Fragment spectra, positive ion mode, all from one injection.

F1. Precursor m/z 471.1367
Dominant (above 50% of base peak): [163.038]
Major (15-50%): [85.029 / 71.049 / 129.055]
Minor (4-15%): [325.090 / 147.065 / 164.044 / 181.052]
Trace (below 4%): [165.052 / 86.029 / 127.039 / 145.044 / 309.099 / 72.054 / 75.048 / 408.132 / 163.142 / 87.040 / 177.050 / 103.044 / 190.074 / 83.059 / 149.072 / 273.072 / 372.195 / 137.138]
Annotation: Reads as metal adduct ion. (p = 0.58). Elutes at 5.9 min.

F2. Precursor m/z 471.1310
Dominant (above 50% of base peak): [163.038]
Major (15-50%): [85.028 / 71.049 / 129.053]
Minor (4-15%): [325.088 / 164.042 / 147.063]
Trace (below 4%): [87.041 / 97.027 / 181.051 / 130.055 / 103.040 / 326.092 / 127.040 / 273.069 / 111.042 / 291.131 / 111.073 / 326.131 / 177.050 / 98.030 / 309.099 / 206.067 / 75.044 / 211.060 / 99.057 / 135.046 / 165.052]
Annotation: Reads as metal adduct ion. (p = 0.58). Elutes at 5.9 min.

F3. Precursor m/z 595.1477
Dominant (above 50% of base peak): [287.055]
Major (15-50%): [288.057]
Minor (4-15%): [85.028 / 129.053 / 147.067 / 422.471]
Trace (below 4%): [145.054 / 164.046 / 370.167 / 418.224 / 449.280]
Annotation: Tentatively Tiliroside, O=C(C=Cc1ccc(O)cc1)OCC1OC(Oc2c(-c3ccc(O)cc3)oc3cc(O)cc(O)c3c2=O)C(O)C(O)C1O or a related isomer (C30H26O13, [M+H]+). (p = 0.65). Elutes at 6.2 min.
Annotated peaks: m/z 287.055 C15H11O6+; m/z 147.067 C6H11O4+; m/z 129.053 C6H9O3+; m/z 85.028 C4H5O2+
Possible structures for C30H26O13 [M+H]+ (probability): 0.38 Tiliroside, O=C(C=Cc1ccc(O)cc1)OCC1OC(Oc2c(-c3ccc(O)cc3)oc3cc(O)cc(O)c3c2=O)C(O)C(O)C1O; 0.62 none of these

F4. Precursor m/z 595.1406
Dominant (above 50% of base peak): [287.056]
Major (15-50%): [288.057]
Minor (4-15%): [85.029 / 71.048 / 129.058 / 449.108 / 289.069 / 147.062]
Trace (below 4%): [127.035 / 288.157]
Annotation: C30H27O13+; most likely C30H26O13 as [M+H]+. No structure assigned. (p = 0.71). Elutes at 6.2 min.
Annotated peaks: m/z 449.108 C21H21O11+; m/z 289.069 C15H13O6+; m/z 287.056 C15H11O6+; m/z 85.029 C4H5O2+; m/z 71.048 C4H7O+
Possible structures for C30H26O13 [M+H]+ (probability): 0.10 Tiliroside, O=C(C=Cc1ccc(O)cc1)OCC1OC(Oc2c(-c3ccc(O)cc3)oc3cc(O)cc(O)c3c2=O)C(O)C(O)C1O; 0.05 buddlenoid A, O=C(C=Cc1ccc(O)cc1)OCC1OC(Oc2cc(O)c3c(=O)c(O)c(-c4ccc(O)cc4)oc3c2)C(O)C(O)C1O; 0.04 O=C(C=Cc1ccc(O)cc1)OCC1OC(Oc2cc3c(O)cc(=O)cc-3oc2-c2ccc(O)c(O)c2)C(O)C(O)C1O; 0.03 7-O-(4-Hydroxycinnamoyl) astragalin, O=C(C=Cc1ccc(O)cc1)Oc1cc(O)c2c(=O)c(OC3OC(CO)C(O)C(O)C3O)c(-c3ccc(O)cc3)oc2c1; 0.78 none of these

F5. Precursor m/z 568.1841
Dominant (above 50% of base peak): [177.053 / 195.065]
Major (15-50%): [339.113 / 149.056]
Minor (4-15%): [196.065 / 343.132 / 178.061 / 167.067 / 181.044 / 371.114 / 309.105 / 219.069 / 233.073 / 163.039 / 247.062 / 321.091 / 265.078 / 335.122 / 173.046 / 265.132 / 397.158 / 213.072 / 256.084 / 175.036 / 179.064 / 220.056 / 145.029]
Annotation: C22H34NO16+; most likely C22H30O16 as [M+NH4]+. No structure assigned. This scan alone may not settle the call. (p = 0.81). Elutes at 7.1 min.
Annotated peaks: m/z 256.084 C11H14NO6+; m/z 195.065 C10H11O4+; m/z 177.053 C10H9O3+; m/z 163.039 C9H7O3+; m/z 145.029 C9H5O2+

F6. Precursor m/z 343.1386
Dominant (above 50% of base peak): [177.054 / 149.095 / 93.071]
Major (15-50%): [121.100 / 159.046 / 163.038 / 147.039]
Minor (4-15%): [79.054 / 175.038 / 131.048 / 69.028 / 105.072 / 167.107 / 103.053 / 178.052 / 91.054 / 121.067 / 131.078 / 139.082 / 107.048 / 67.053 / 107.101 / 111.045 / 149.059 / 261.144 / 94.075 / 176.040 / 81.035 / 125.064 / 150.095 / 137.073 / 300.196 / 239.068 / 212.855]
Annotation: Ion formula probably C16H23O8+. (p = 0.71). Elutes at 7.4 min.
Annotated peaks: m/z 239.068 C15H11O3+; m/z 177.054 C10H9O3+; m/z 175.038 C10H7O3+; m/z 167.107 C10H15O2+; m/z 163.038 C9H7O3+; m/z 159.046 C10H7O2+; m/z 149.095 C10H13O+; m/z 149.059 C9H9O2+; m/z 131.048 C9H7O+; m/z 121.100 C9H13+; m/z 111.045 C6H7O2+; m/z 107.048 C7H7O+; m/z 103.053 C8H7+; m/z 93.071 C7H9+; m/z 91.054 C7H7+; m/z 81.035 C5H5O+; m/z 79.054 C6H7+; m/z 67.053 C5H7+

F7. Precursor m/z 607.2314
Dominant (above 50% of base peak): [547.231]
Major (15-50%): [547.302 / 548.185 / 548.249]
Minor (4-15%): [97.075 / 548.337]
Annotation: Ion formula probably C28H40NaO13+. This scan alone may not settle the call. Elutes at 19.7 min.

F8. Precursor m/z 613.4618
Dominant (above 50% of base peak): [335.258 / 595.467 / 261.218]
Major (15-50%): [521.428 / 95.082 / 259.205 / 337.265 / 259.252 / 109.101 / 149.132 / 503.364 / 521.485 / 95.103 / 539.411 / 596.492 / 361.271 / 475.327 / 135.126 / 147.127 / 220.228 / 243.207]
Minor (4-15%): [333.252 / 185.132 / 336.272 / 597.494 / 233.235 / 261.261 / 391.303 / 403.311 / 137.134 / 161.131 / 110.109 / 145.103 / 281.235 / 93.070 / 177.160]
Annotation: Ion formula probably C35H65O8+. This scan alone may not settle the call. Elutes at 23.5 min.

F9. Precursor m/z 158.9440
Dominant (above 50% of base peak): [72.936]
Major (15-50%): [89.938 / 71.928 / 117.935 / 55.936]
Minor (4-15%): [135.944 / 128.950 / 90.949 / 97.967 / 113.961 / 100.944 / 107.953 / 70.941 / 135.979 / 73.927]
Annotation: Reads as inorganic or metal-containing ion. (p = 0.80). Elutes at 28.0 min.

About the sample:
Organism or sample type: Eremophila cryptothrix
Instrument: micrOTOF-Q II
Phylogenetic clade: h11
Setting: eremean
Material: leaf extract
Data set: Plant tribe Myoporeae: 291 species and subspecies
